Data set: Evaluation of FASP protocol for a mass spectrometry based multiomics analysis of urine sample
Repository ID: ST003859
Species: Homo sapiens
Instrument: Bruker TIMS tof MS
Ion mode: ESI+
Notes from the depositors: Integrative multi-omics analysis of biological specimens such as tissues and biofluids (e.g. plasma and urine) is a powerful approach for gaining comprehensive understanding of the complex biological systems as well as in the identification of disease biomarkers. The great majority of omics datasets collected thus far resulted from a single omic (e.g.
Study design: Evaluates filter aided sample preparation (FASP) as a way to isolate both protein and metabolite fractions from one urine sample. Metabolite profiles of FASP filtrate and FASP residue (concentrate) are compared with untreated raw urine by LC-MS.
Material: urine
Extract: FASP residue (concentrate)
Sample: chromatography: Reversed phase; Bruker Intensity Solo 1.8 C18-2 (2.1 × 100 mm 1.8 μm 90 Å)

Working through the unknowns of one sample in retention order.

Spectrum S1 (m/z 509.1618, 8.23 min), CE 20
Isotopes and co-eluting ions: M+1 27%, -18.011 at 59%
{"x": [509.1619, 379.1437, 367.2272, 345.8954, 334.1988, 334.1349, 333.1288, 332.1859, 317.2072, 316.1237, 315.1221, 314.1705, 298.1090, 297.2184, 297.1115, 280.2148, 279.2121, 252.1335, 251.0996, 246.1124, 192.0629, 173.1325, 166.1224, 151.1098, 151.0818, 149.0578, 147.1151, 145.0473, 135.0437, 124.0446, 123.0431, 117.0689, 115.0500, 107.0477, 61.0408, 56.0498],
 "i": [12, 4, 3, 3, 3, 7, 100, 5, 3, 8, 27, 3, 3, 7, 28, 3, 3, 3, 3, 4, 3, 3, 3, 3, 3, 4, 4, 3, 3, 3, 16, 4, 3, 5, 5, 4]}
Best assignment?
Ion formula probably C22H30NaO12+. A better scan would help confirm this.
Peak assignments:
509.1619 C22H30NaO12+ precursor
333.1288 C16H22NaO6+ loss of C6H8O6
315.1221 C18H19O5+ loss of C4H11NaO7
123.0431 C7H7O2+
117.0689 C9H9+

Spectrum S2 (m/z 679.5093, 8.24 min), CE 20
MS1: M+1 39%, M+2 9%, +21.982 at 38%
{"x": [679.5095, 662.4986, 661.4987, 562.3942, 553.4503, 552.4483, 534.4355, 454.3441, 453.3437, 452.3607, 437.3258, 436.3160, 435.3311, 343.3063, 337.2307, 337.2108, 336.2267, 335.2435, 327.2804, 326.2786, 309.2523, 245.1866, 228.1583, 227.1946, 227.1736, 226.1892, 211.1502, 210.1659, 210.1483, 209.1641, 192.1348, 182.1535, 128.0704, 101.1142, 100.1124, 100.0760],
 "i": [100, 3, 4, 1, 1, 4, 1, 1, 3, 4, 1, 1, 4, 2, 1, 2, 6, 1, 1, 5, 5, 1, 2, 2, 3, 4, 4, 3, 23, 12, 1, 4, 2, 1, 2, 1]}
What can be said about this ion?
Tentatively O=C1CCCCC(=O)NCCCCCCNC(=O)CCCCC(=O)NCCCCCCNC(=O)CCCCC(=O)NCCCCCCN1 (C36H66N6O6, [M+H]+). A better scan would help confirm this.
Peak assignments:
679.5095 C36H67N6O6+ precursor
661.4987 C36H65N6O5+ loss of H2O
562.3942 C30H52N5O5+ loss of C6H15NO
534.4355 C30H56N5O3+ loss of C6H11NO3
453.3437 C26H47NO5+•
452.3607 C26H48N2O4+•
436.3160 C24H42N3O4+
435.3311 C24H43N4O3+
343.3063 C18H39N4O2+
337.2108 C18H29N2O4+
336.2267 C18H30N3O3+
326.2786 C18H36N3O2+
309.2523 C18H33N2O2+
228.1583 C12H22NO3+
210.1483 C12H20NO2+
209.1641 C12H21N2O+
182.1535 C11H20NO+
128.0704 C6H10NO2+
100.1124 C6H14N+
Chance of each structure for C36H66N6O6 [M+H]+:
O=C1CCCCC(=O)NCCCCCCNC(=O)CCCCC(=O)NCCCCCCNC(=O)CCCCC(=O)NCCCCCCN1: 0.54
none of these: 0.46

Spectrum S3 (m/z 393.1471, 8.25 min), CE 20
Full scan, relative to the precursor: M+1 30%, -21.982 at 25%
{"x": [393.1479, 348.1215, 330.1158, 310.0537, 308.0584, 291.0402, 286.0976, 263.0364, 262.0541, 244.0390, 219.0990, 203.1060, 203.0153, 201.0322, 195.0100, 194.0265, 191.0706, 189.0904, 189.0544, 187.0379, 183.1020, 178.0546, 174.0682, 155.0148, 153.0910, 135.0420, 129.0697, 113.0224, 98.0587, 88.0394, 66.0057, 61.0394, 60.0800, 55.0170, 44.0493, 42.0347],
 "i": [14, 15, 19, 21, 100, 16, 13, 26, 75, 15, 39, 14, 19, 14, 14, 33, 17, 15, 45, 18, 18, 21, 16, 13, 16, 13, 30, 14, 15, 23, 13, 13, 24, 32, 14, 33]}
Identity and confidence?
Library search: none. No confident formula. Small ions: 129.0697 C10H9+, 113.0224 C5H5O3+, 88.0394 C3H6NO2+, 60.0800 C3H10N+, 44.0493 C2H6N+.
